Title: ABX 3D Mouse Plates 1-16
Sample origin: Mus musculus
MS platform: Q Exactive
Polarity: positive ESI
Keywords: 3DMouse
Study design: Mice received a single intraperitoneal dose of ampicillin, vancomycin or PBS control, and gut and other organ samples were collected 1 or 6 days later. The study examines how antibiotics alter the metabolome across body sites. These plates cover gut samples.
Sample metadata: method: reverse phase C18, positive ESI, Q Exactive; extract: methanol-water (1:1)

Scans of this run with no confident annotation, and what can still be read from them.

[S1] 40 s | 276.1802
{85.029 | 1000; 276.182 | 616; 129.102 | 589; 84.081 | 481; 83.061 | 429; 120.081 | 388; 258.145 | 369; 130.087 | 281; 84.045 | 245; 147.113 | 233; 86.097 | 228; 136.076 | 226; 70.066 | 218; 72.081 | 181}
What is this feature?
A weak lead: CAR 6:0;O, C13H25NO5, [M+H]+. Estimated probability 0.53.
Assigned peaks: 70.066 C4H8N+ | 72.081 C4H10N+ | 84.045 C4H6NO+ loss of C9H20O4 | 84.081 C5H10N+ loss of C8H16O5 | 85.029 C4H5O2+ loss of C9H21NO3 | 86.097 C5H12N+ loss of C8H14O5 | 120.081 C8H10N+ loss of C5H16O5 | 130.087 C6H12NO2+ loss of C7H14O3 | 136.076 C8H10NO+ loss of C5H16O4 | 276.182 precursor

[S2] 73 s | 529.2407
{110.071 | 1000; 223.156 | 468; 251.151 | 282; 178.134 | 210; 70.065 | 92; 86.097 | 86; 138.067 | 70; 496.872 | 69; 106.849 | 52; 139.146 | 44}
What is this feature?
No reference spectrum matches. Candidate ion formulas, none certain: C25H33N6O7+, score 0.11. Low-mass fragments fit 138.067 C6H8N3O+, 110.071 C5H8N3+, 86.097 C5H12N+, 70.065 C4H8N+. Commonly read as 110.071 (histidine immonium), though other structures fit.

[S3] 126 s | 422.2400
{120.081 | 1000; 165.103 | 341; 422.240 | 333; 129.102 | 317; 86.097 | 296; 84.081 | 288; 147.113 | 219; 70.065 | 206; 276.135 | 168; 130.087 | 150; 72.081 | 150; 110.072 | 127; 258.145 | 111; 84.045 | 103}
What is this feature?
[M+H]+ of C20H31N5O5; probably phenylalanylglutaminyllysine, NCCCCC(NC(=O)C(CCC(N)=O)NC(=O)C(N)Cc1ccccc1)C(=O)O or a near isomer. Class: Polypeptides. Estimated probability 0.73.
Assigned peaks: 70.065 C4H8N+ | 72.081 C4H10N+ | 84.045 C4H6NO+ | 84.081 C5H10N+ | 86.097 C5H12N+ | 110.072 C5H8N3+ | 120.081 C8H10N+ | 129.102 C6H13N2O+ | 130.087 C6H12NO2+ | 147.113 C6H15N2O2+ | 165.103 C9H13N2O+ | 258.145 C11H20N3O4+ loss of C9H12N2O | 276.135 C14H18N3O3+ loss of C6H14N2O2 | 422.240 precursor
Possible structures for C20H31N5O5 [M+H]+ (probability): phenylalanylglutaminyllysine, NCCCCC(NC(=O)C(CCC(N)=O)NC(=O)C(N)Cc1ccccc1)C(=O)O: 73% | something else: 27%

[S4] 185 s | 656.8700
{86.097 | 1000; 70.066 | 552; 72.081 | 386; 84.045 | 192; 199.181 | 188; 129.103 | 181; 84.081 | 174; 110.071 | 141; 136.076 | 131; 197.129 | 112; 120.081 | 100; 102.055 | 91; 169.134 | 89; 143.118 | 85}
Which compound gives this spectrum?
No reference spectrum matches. No formula scored well. Low-mass fragments fit 169.134 C9H17N2O+, 143.118 C7H15N2O+, 136.076 C8H10NO+, 129.103 C6H13N2O+, 120.081 C8H10N+, 110.071 C5H8N3+, 102.055 C4H8NO2+, 86.097 C5H12N+, 84.081 C5H10N+, 84.045 C4H6NO+, 72.081 C4H10N+, 70.066 C4H8N+. Commonly read as 86.097 (leucine or isoleucine immonium), 84.081 (lysine or pipecolate immonium), 84.045 (glutamate or glutamine fragment), though other structures fit.

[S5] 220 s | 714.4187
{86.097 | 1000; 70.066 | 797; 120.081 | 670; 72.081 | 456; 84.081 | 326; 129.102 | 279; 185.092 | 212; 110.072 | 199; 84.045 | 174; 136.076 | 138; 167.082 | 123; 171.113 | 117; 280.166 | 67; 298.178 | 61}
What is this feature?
Tentative composition C36H56N7O8+. This ion alone may not settle the call. Estimated probability 0.54.
Assigned peaks: 70.066 C4H8N+ | 72.081 C4H10N+ | 84.045 C4H6NO+ | 84.081 C5H10N+ | 86.097 C5H12N+ | 110.072 C5H8N3+ | 120.081 C8H10N+ | 129.102 C6H13N2O+ | 136.076 C8H10NO+ | 167.082 C8H11N2O2+ | 171.113 C8H15N2O2+ | 185.092 C8H13N2O3+ | 280.166 C14H22N3O3+

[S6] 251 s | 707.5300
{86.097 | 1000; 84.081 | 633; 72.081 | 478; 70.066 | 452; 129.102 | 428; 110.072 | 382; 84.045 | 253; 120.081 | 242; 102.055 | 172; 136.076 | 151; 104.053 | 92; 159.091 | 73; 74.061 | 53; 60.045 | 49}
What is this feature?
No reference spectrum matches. No formula scored well. Low-mass fragments fit 136.076 C8H10NO+, 129.102 C6H13N2O+, 120.081 C8H10N+, 110.072 C5H8N3+, 102.055 C4H8NO2+, 86.097 C5H12N+, 84.081 C5H10N+, 84.045 C4H6NO+, 74.061 C3H8NO+, 72.081 C4H10N+, 70.066 C4H8N+. Commonly read as 136.076 (tyrosine immonium), 120.081 (phenylalanine immonium), 110.072 (histidine immonium), though other structures fit.

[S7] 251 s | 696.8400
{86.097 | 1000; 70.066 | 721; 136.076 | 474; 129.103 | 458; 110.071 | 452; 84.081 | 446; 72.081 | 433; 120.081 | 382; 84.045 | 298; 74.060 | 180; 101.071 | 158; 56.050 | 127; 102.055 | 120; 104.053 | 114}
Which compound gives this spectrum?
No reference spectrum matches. No formula scored well. Low-mass fragments fit 136.076 C8H10NO+, 129.103 C6H13N2O+, 120.081 C8H10N+, 110.071 C5H8N3+, 102.055 C4H8NO2+, 101.071 C4H9N2O+, 86.097 C5H12N+, 84.081 C5H10N+, 84.045 C4H6NO+, 74.060 C3H8NO+, 72.081 C4H10N+, 70.066 C4H8N+, 56.050 C3H6N+. Commonly read as 136.076 (tyrosine immonium), 120.081 (phenylalanine immonium), 110.071 (histidine immonium), though other structures fit.

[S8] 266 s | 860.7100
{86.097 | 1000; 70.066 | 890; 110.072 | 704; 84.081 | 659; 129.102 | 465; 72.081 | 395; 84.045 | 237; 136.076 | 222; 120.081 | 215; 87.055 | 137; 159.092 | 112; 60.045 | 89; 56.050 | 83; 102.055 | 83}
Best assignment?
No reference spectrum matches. No formula scored well. Low-mass fragments fit 159.092 C10H11N2+, 136.076 C8H10NO+, 129.102 C6H13N2O+, 120.081 C8H10N+, 110.072 C5H8N3+, 102.055 C4H8NO2+, 87.055 C3H7N2O+, 86.097 C5H12N+, 84.081 C5H10N+, 84.045 C4H6NO+, 72.081 C4H10N+, 70.066 C4H8N+, 60.045 C2H6NO+, 56.050 C3H6N+. Commonly read as 136.076 (tyrosine immonium), 120.081 (phenylalanine immonium), 110.072 (histidine immonium), though other structures fit.

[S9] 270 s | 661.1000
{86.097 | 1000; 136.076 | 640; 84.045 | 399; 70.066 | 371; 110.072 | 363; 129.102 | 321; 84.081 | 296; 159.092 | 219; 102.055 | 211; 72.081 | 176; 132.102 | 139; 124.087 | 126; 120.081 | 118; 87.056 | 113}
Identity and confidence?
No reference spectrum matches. No formula scored well. Low-mass fragments fit 159.092 C10H11N2+, 136.076 C8H10NO+, 132.102 C6H14NO2+, 129.102 C6H13N2O+, 124.087 C6H10N3+, 120.081 C8H10N+, 110.072 C5H8N3+, 102.055 C4H8NO2+, 87.056 C3H7N2O+, 86.097 C5H12N+, 84.081 C5H10N+, 84.045 C4H6NO+, 72.081 C4H10N+, 70.066 C4H8N+. Commonly read as 159.092 (tryptophan immonium), 136.076 (tyrosine immonium), 110.072 (histidine immonium), though other structures fit.

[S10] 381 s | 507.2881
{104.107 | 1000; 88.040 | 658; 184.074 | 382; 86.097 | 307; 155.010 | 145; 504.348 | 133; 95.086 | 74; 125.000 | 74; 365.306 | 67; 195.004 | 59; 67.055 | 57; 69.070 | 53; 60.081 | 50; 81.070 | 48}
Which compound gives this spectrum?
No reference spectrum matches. No formula scored well. Low-mass fragments fit 104.107 C5H14NO+, 95.086 C7H11+, 88.040 C3H6NO2+, 86.097 C5H12N+, 69.070 C5H9+, 67.055 C5H7+, 60.081 C3H10N+. Commonly read as 104.107 (choline), though other structures fit.

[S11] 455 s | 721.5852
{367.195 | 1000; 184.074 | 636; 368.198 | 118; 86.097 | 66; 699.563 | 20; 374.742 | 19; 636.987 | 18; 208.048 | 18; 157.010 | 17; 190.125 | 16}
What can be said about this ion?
Tentative composition C39H82N2O7P+.

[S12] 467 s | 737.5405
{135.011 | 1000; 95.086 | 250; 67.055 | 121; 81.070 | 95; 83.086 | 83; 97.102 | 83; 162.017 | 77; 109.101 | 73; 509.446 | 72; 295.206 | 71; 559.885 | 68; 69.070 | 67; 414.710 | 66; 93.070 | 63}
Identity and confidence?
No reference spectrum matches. No formula scored well. Low-mass fragments fit 109.101 C8H13+, 97.102 C7H13+, 95.086 C7H11+, 93.070 C7H9+, 83.086 C6H11+, 81.070 C6H9+, 69.070 C5H9+, 67.055 C5H7+.

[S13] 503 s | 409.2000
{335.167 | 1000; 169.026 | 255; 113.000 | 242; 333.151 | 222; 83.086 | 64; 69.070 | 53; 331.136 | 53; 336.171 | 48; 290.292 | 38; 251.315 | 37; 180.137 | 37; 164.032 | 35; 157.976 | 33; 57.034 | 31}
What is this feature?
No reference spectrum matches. No formula scored well. Low-mass fragments fit 83.086 C6H11+, 69.070 C5H9+.

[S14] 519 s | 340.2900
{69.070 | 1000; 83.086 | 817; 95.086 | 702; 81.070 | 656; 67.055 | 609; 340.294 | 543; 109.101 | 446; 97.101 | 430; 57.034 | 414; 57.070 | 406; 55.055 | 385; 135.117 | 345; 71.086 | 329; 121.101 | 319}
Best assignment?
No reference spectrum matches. No formula scored well. Low-mass fragments fit 135.117 C10H15+, 121.101 C9H13+, 109.101 C8H13+, 97.101 C7H13+, 95.086 C7H11+, 83.086 C6H11+, 81.070 C6H9+, 71.086 C5H11+, 69.070 C5H9+, 67.055 C5H7+, 57.070 C4H9+, 57.034 C3H5O+, 55.055 C4H7+.

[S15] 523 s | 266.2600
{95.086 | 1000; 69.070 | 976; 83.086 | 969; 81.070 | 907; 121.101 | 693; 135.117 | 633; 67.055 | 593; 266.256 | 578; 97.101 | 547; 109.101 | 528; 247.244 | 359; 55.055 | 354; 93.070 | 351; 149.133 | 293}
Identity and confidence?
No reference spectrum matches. No formula scored well. Low-mass fragments fit 149.133 C11H17+, 135.117 C10H15+, 121.101 C9H13+, 109.101 C8H13+, 97.101 C7H13+, 95.086 C7H11+, 93.070 C7H9+, 83.086 C6H11+, 81.070 C6H9+, 69.070 C5H9+, 67.055 C5H7+, 55.055 C4H7+.
